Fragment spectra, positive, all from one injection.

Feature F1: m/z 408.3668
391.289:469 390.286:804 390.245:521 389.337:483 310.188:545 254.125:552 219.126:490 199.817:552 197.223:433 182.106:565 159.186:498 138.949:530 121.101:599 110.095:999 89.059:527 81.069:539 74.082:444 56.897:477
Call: Ion formula C22H50NO5+; adduct and structure open. This scan alone may not settle the call. Retention 644 s.

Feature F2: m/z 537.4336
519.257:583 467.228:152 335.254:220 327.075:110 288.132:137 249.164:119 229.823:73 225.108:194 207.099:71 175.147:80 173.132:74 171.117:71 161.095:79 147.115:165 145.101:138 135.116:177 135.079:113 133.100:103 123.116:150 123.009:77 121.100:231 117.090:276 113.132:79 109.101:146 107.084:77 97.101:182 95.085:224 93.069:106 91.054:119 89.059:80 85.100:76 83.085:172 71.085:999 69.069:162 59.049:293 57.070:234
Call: C29H61O8+; most likely C29H60O8 as [M+H]+. No structure assigned. This scan alone may not settle the call. Estimated probability 0.78. Retention 647 s.
Ranked candidates for C29H60O8 [M+H]+: CCCCCCCCOCC(C)OCC(C)OCC(C)OCC(C)OCC(C)OCC(C)OCC(C)O (in silico), p=0.10; none of these, p=0.90
Peaks: 175.147 C13H19+; 173.132 C13H17+; 171.117 C13H15+; 161.095 C11H13O+; 147.115 C11H15+; 145.101 C11H13+; 135.116 C10H15+; 135.079 C9H11O+; 133.100 C10H13+; 123.116 C9H15+; 121.100 C9H13+; 117.090 C6H13O2+; 113.132 C8H17+; 109.101 C8H13+; 107.084 C8H11+; 97.101 C7H13+; 95.085 C7H11+; 93.069 C7H9+; 91.054 C7H7+; 85.100 C6H13+; 83.085 C6H11+; 71.085 C5H11+; 69.069 C5H9+; 59.049 C3H7O+; 57.070 C4H9+

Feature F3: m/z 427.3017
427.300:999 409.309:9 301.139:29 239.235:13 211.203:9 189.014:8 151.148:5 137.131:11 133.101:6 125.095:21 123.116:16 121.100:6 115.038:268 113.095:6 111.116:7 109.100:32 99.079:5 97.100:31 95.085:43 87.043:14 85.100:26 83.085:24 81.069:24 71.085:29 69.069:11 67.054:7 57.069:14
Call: Tentatively 2-hexadecoxy-6-(hydroxymethyl)oxane-3,4,5-triol, CCCCCCCCCCCCCCCCOC1OC(CO)C(O)C(O)C1O or a related isomer (C22H44O6, [M+Na]+). This scan alone may not settle the call. Estimated probability 0.64. Retention 631 s.
Ranked candidates for C22H44O6 [M+Na]+: 2-hexadecoxy-6-(hydroxymethyl)oxane-3,4,5-triol, CCCCCCCCCCCCCCCCOC1OC(CO)C(O)C(O)C1O, p=0.64; none of these, p=0.36
Peaks: 427.300 precursor; 239.235 C16H31O+; 137.131 C10H17+; 125.095 C8H13O+; 123.116 C9H15+; 115.038 C5H7O3+; 109.100 C8H13+; 97.100 C7H13+; 95.085 C7H11+; 87.043 C4H7O2+; 85.100 C6H13+; 83.085 C6H11+; 81.069 C6H9+; 71.085 C5H11+; 69.069 C5H9+; 57.069 C4H9+

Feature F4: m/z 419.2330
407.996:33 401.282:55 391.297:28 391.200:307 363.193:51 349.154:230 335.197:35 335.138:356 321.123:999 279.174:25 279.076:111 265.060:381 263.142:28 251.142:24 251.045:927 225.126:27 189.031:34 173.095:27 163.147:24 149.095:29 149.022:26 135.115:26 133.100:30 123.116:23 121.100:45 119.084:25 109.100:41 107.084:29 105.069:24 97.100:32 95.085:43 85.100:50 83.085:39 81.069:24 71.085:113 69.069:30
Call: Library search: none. Tentative formulas, best first: C25H36ClO3+, score 0.12. Losses from the precursor: C2H4 to 391.200. Low-mass fragments fit 85.100 C6H13+, 71.085 C5H11+. Retention 645 s.

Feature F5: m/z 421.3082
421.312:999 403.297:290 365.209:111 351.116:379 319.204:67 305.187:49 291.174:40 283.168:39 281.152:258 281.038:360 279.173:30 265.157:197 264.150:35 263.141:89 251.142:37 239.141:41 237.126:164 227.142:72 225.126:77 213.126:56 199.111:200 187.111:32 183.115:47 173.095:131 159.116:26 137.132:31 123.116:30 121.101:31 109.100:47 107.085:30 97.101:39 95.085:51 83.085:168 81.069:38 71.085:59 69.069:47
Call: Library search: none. No formula scored well. Losses from the precursor: H2O to 403.297. Low-mass fragments fit 159.116 C12H15+, 123.116 C9H15+, 121.101 C9H13+, 109.100 C8H13+, 107.085 C8H11+, 97.101 C7H13+, 95.085 C7H11+, 83.085 C6H11+, 81.069 C6H9+, 71.085 C5H11+, 69.069 C5H9+. Retention 646 s.

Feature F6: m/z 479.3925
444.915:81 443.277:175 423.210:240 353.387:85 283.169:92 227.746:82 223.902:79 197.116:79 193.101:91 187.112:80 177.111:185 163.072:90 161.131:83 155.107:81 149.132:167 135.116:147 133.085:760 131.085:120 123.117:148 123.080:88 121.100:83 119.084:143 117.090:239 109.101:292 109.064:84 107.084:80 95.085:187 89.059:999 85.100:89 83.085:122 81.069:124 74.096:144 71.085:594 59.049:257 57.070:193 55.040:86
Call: C26H55O7+; most likely C26H54O7 as [M+H]+. No structure assigned. Estimated probability 0.84. Retention 637 s.
Ranked candidates for C26H54O7 [M+H]+: 3,6,9,12,15,18-Hexaoxadotriacontan-1-ol, CCCCCCCCCCCCCCOCCOCCOCCOCCOCCOCCO, p=0.30; CCCCCCCCCCCCOCC(C)OCC(C)OCCOCCOCCOCCO, p=0.04; none of these, p=0.66
Peaks: 197.116 C11H17O3+; 161.131 C12H17+; 149.132 C11H17+; 135.116 C10H15+; 131.085 C10H11+; 123.117 C9H15+; 123.080 C8H11O+; 121.100 C9H13+; 119.084 C9H11+; 117.090 C6H13O2+; 109.101 C8H13+; 109.064 C7H9O+; 107.084 C8H11+; 95.085 C7H11+; 85.100 C6H13+; 83.085 C6H11+; 81.069 C6H9+; 71.085 C5H11+; 59.049 C3H7O+; 57.070 C4H9+

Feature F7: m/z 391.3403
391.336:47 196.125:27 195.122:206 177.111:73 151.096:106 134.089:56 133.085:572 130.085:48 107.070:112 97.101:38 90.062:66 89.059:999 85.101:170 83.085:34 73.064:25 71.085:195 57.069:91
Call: Tentatively 2-[2-[2-(2-tetradecoxyethoxy)ethoxy]ethoxy]ethanol, CCCCCCCCCCCCCCOCCOCCOCCOCCO or a related isomer (C22H46O5, [M+H]+). Likely class: Organooxygen compounds. Estimated probability 0.64. Retention 643 s.
Ranked candidates for C22H46O5 [M+H]+: 2-[2-[2-(2-tetradecoxyethoxy)ethoxy]ethoxy]ethanol, CCCCCCCCCCCCCCOCCOCCOCCOCCO, p=0.64; none of these, p=0.36
Peaks: 391.336 precursor; 195.122 C8H19O5+; 151.096 C6H15O4+; 107.070 C4H11O3+; 85.101 C6H13+; 71.085 C5H11+; 57.069 C4H9+

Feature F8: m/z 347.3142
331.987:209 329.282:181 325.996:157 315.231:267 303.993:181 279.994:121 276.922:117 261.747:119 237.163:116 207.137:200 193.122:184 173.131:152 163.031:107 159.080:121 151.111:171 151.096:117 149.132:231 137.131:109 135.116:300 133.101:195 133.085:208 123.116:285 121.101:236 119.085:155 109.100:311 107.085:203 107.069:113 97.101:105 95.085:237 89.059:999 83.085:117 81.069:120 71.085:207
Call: Tentative composition C20H43O4+. Estimated probability 0.59. Retention 645 s.
Ranked candidates for C20H42O4 [M+H]+: 2-[2-(2-tetradecoxyethoxy)ethoxy]ethanol, CCCCCCCCCCCCCCOCCOCCOCCO, p=0.09; icosane-1,2,3,4-tetrol, CCCCCCCCCCCCCCCCC(O)C(O)C(O)CO, p=0.05; none of these, p=0.86
Peaks: 151.111 C10H15O+; 151.096 C6H15O4+; 149.132 C11H17+; 137.131 C10H17+; 135.116 C10H15+; 133.101 C10H13+; 123.116 C9H15+; 121.101 C9H13+; 119.085 C9H11+; 109.100 C8H13+; 107.085 C8H11+; 107.069 C4H11O3+; 97.101 C7H13+; 95.085 C7H11+; 83.085 C6H11+; 81.069 C6H9+; 71.085 C5H11+

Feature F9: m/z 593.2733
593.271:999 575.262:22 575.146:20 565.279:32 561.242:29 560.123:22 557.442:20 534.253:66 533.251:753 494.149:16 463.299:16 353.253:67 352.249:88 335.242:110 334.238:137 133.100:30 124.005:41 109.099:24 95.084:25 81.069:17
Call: Tentative composition C35H37N4O5+. This scan alone may not settle the call. Estimated probability 0.79. Retention 648 s.
Peaks: 593.271 precursor; 533.251 C33H33N4O3+ (loss of C2H4O2); 334.238 C23H30N2+•

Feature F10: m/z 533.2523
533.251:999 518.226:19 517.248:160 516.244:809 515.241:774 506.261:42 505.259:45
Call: Tentative composition C33H33N4O3+. Retention 646 s.

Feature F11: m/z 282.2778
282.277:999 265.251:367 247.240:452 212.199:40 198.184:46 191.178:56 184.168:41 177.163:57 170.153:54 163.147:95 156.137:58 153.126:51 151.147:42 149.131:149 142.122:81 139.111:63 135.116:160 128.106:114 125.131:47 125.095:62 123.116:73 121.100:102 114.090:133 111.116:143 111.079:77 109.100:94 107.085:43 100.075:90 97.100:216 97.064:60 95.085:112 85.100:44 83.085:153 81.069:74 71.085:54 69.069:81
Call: Tentatively the lipid FA 18:1 amide (C18H35NO, [M+H]+). Estimated probability 0.53. Retention 634 s.
Peaks: 282.277 precursor; 265.251 C18H33O+ (loss of NH3); 247.240 C18H31+ (loss of H2O + NH3); 212.199 C13H26NO+ (loss of C5H10); 198.184 C12H24NO+ (loss of C6H12); 184.168 C11H22NO+ (loss of C7H14); 170.153 C10H20NO+; 156.137 C9H18NO+; 153.126 C10H17O+; 151.147 C11H19+; 149.131 C11H17+; 142.122 C8H16NO+; 139.111 C9H15O+; 135.116 C10H15+; 128.106 C7H14NO+; 125.131 C9H17+; 125.095 C8H13O+; 123.116 C9H15+; 121.100 C9H13+; 114.090 C6H12NO+; 111.116 C8H15+; 111.079 C7H11O+; 109.100 C8H13+; 107.085 C8H11+; 100.075 C5H10NO+; 97.100 C7H13+; 97.064 C6H9O+; 95.085 C7H11+; 85.100 C6H13+; 83.085 C6H11+; 81.069 C6H9+; 71.085 C5H11+; 69.069 C5H9+

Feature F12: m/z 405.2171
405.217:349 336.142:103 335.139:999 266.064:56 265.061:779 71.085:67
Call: C23H34O4P+; most likely C23H33O4P as [M+H]+. No structure assigned. Estimated probability 0.87. Retention 637 s.
Ranked candidates for C23H33O4P [M+H]+: CCC(C)(C)c1ccc(OP(=O)(OC)Oc2ccc(C(C)(C)CC)cc2)cc1 (in silico), p=0.17; none of these, p=0.83
Peaks: 405.217 precursor; 335.139 C18H24O4P+ (loss of C5H10); 265.061 C13H14O4P+; 71.085 C5H11+

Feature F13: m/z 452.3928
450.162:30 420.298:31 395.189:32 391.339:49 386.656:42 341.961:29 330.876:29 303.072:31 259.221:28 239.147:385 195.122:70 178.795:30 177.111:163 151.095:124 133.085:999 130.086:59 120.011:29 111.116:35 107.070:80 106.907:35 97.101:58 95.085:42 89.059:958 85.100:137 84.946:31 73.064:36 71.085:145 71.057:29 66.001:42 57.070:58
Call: [M+NH4]+ of C24H50O6; probably CCCCCCCCCCCCCCOCCOCCOCCOCCOCCO or a near isomer. Estimated probability 0.72. Retention 643 s.
Ranked candidates for C24H50O6 [M+NH4]+: CCCCCCCCCCCCCCOCCOCCOCCOCCOCCO, p=0.72; none of these, p=0.28
Peaks: 391.339 C22H47O5+ (loss of C2H7NO); 239.147 C10H23O6+; 195.122 C8H19O5+; 151.095 C6H15O4+; 107.070 C4H11O3+; 97.101 C7H13+; 95.085 C7H11+; 85.100 C6H13+; 71.085 C5H11+; 57.070 C4H9+

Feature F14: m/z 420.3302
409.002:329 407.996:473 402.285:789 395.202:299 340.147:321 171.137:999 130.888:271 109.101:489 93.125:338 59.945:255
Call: Tentative composition C22H46NO6+. Retention 635 s.

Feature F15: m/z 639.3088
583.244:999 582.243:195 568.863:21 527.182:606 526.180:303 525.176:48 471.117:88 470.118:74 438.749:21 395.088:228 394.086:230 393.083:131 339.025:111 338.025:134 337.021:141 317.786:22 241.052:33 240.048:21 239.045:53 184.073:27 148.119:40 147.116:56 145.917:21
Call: Tentative composition C33H51O8P2+. The selected precursor is its M+2 isotope peak. Retention 629 s.

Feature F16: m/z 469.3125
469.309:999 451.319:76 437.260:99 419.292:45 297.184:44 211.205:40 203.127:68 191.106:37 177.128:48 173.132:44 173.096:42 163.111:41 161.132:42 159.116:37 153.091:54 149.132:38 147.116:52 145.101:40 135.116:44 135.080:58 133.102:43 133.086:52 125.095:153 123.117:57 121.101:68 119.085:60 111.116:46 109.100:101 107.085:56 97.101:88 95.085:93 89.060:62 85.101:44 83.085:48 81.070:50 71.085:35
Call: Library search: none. No formula scored well. Low-mass fragments fit 163.111 C11H15O+, 161.132 C12H17+, 159.116 C12H15+, 135.080 C9H11O+, 125.095 C8H13O+, 119.085 C9H11+, 111.116 C8H15+, 109.100 C8H13+, 107.085 C8H11+, 97.101 C7H13+, 95.085 C7H11+, 85.101 C6H13+, 83.085 C6H11+, 81.070 C6H9+, 71.085 C5H11+. Retention 632 s.

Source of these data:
Source given for the study: environmental samples
Instrument: LTQ Orbitrap Elite
Material: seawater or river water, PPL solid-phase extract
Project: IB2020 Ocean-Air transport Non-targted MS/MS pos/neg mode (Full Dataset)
